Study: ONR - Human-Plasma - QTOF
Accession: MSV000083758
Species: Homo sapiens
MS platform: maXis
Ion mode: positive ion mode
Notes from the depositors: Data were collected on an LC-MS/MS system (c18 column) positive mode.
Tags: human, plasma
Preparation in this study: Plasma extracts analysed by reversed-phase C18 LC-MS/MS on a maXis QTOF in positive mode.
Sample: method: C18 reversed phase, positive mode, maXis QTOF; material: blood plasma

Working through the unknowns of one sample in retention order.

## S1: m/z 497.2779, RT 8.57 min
497.279 999 C32H37N2O3+ (precursor)
442.207 105
441.216 269 C28H29N2O3+ (loss of C4H8)
Interpretation: Tentative composition C32H37N2O3+. This scan alone may not settle the call.

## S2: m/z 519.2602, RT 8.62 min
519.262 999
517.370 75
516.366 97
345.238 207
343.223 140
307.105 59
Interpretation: Tentative composition C32H36N2NaO3+. Another ion of the same compound would help confirm this.

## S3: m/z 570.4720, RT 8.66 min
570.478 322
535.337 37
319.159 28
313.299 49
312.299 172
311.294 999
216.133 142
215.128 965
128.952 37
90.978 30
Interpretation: Formula candidates: C33H64NO6+ (score 0.61, explains 75%). If C33H64NO6+: peaks explained: 311.294 C20H39O2+, 215.128 C11H19O4+. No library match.

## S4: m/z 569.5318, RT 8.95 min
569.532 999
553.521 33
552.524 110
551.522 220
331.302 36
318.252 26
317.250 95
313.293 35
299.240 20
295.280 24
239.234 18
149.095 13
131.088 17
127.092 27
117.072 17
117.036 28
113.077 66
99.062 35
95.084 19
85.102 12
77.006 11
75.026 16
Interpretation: Precursor loses H2O to 551.522. Low-mass fragments fit 85.102 C6H13+. Formula candidates: C36H73O2S+ (score 0.09, explains 66%). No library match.

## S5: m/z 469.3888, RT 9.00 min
416.361 653 C28H48O2+•
415.356 999 C28H47O2+ (loss of 3 H2O)
397.352 513
292.231 313
291.231 393
203.178 386 C15H23+
179.142 280 C12H19O+
161.131 450 C12H17+
149.134 260
135.115 396 C10H15+
133.102 376
125.095 363 C8H13O+
109.101 433 C8H13+
107.085 266 C8H11+
97.067 256
95.086 596 C7H11+
85.028 546 C4H5O2+
Interpretation: Tentative composition C28H53O5+. This scan alone may not settle the call.
Structure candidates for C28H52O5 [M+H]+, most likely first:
- 0.10 CC(CCCC(C)(O)CCCC(C)C(=O)O)CCCC1(C)CCC2CC(O)C(C)C(C)C2O1
- 0.90 other

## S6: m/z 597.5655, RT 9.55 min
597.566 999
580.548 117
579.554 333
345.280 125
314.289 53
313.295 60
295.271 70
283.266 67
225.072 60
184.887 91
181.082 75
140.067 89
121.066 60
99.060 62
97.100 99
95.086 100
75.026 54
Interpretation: Precursor loses H2O to 579.554. Low-mass fragments fit 97.100 C7H13+, 95.086 C7H11+. No formula scored well. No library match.

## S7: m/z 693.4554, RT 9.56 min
693.455 999 C37H66NaO10+ (precursor)
691.441 20
523.357 7
507.353 7
506.355 56
505.349 139
484.367 14
483.372 23
438.217 16
437.213 99 C21H34NaO8+
415.224 13
329.241 8 C20H34NaO2+
325.153 8
311.292 17 C20H39O2+
249.109 8
228.132 8
227.127 25 C12H19O4+
211.093 77 C9H16NaO4+
209.076 10 C9H14NaO4+
197.078 9 C8H14NaO4+
125.095 14 C8H13O+
97.101 11 C7H13+
Interpretation: Tentative composition C37H66NaO10+.

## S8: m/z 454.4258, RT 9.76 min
437.417 64
436.416 297
409.425 75
408.420 277 C27H54NO+ (loss of CH2O2)
338.340 37
271.319 247
270.316 955 C18H40N+
268.299 185 C18H38N+
242.847 50
185.892 25
184.888 144
184.131 274
168.128 27
167.125 86
166.122 999 C10H16NO+
139.131 56
138.127 602 C9H16N+
131.085 26
121.100 100 C9H13+
85.101 53 C6H13+
80.948 50
71.085 49 C5H11+
Interpretation: [M+H]+ of C28H55NO3; a weak lead is 10-(octadecylamino)-10-oxodecanoic acid, CCCCCCCCCCCCCCCCCCNC(=O)CCCCCCCCC(=O)O or something close to it.
Structure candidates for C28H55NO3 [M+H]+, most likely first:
- 0.69 10-(octadecylamino)-10-oxodecanoic acid, CCCCCCCCCCCCCCCCCCNC(=O)CCCCCCCCC(=O)O
- 0.31 other
